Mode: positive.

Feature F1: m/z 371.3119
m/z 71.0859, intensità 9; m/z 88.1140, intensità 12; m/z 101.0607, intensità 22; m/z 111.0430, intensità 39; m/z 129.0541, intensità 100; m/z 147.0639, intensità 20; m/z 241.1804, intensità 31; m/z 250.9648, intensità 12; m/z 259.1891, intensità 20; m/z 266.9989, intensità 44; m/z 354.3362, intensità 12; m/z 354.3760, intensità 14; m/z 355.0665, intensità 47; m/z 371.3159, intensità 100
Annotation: Likely formula C22H42O4 ([M+H]+, ion C22H43O4+). Eluted at 919 s.

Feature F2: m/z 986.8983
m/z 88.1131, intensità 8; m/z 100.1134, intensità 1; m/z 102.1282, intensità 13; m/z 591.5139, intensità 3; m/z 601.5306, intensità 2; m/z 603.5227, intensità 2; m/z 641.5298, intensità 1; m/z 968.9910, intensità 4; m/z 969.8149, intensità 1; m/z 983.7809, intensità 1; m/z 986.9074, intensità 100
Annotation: Ion formula probably C63H118NO6+. What was isolated is the M+2 isotope of that ion. Eluted at 642 s.

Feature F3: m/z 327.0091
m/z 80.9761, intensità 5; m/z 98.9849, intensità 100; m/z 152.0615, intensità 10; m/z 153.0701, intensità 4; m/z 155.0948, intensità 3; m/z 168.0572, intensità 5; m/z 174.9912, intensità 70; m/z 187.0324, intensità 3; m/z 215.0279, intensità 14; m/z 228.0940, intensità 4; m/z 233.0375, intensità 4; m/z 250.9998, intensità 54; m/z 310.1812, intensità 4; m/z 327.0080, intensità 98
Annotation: The ion is C9H19Cl3O4P+. This scan alone may not settle the call. Eluted at 1117 s.

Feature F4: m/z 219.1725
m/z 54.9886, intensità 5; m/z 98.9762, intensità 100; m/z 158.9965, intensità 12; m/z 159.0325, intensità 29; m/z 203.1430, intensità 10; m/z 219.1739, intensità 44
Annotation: Ion formula probably C15H23O+. This spectrum alone may not be enough to confirm it. Some main peaks are unassigned, so the spectrum may be mixed. Eluted at 705 s.

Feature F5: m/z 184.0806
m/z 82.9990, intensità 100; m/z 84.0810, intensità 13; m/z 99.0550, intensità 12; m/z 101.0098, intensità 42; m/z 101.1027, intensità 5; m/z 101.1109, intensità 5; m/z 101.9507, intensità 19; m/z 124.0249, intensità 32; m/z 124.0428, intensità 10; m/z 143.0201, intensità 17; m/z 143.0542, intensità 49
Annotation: Small ions: 99.0550 C4H7N2O+, 84.0810 C5H10N+. No confident formula. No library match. Eluted at 1092 s.

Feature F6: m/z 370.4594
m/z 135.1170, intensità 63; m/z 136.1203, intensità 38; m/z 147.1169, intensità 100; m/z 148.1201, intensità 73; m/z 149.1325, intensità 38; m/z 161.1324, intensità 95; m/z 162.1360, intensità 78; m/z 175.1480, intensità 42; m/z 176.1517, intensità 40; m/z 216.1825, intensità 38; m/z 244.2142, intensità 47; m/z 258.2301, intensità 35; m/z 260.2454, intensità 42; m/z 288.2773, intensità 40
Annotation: Small ions: 161.1324 C12H17+, 149.1325 C11H17+, 147.1169 C11H15+, 135.1170 C10H15+. No confident formula. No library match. Eluted at 644 s.

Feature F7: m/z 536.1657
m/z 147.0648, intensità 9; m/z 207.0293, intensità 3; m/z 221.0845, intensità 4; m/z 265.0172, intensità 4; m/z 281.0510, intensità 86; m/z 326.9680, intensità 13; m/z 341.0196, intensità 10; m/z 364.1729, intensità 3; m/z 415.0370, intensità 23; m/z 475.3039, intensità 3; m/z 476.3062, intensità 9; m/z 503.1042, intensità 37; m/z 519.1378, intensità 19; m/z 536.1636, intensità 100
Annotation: Likely siloxane background ion. (p = 0.95). Eluted at 863 s.

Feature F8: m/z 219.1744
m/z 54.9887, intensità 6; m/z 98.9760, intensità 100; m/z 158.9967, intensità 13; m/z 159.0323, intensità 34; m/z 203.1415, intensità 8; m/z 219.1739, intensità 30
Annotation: Ion formula probably C15H23O+. This spectrum alone may not be enough to confirm it. Some main peaks are unassigned, so the spectrum may be mixed. Eluted at 1025 s.

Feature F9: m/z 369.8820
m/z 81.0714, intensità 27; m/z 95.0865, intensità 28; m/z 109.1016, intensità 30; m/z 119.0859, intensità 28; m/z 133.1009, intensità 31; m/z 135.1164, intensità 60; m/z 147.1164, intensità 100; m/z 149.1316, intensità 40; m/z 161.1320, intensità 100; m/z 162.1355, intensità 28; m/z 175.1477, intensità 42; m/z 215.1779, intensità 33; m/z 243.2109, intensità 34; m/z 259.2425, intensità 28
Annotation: Small ions: 161.1320 C12H17+, 149.1316 C11H17+, 147.1164 C11H15+, 135.1164 C10H15+, 133.1009 C10H13+, 119.0859 C9H11+, 109.1016 C8H13+, 95.0865 C7H11+. No confident formula. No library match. Eluted at 659 s.

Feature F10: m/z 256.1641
m/z 84.0813, intensità 9 "C5H10N+"; m/z 85.0409, intensità 8; m/z 105.0337, intensità 23 "C7H5O+"; m/z 113.9510, intensità 26; m/z 119.0866, intensità 6; m/z 127.0866, intensità 33 "C6H11N2O+"; m/z 154.9770, intensità 39; m/z 155.0805, intensità 7 "C7H11N2O2+"; m/z 163.0750, intensità 79 "C10H11O2+"; m/z 195.9525, intensità 12; m/z 197.0891, intensità 6; m/z 214.1554, intensità 16 "C10H20N3O2+"; m/z 239.1388, intensità 100 "C12H19N2O3+"; m/z 256.1657, intensità 44 "precursor"
Annotation: Ion formula probably C12H22N3O3+. (p = 0.87). Eluted at 925 s.

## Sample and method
Sample origin: Homo sapiens
Material: plasma
Study: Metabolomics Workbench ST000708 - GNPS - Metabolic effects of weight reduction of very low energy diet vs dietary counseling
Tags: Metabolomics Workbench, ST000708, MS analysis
